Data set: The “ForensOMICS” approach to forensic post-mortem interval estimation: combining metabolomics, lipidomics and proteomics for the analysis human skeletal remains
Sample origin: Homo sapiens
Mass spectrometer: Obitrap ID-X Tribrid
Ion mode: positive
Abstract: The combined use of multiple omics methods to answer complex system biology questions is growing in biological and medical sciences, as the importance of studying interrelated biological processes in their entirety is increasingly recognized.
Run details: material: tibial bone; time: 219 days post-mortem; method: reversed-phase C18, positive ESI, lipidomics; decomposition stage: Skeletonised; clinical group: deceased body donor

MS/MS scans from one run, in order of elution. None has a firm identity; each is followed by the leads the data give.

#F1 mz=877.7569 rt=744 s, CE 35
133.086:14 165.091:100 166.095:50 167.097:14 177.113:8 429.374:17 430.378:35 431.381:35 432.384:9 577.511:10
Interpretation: By mass alone: 165.091 C10H13O2+. The spectrum may be mixed.

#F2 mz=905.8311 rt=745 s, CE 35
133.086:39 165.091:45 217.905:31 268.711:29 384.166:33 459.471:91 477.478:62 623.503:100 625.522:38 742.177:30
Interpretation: Tentative composition C56H109N2O6+. Another ion of the same compound would help confirm this. The spectrum may be mixed.

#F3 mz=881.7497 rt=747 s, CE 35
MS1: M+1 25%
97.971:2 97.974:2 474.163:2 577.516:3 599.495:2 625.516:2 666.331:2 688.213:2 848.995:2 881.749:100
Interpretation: Tentative composition C55H100NaO6+. What was isolated is the M+2 isotope of that ion.
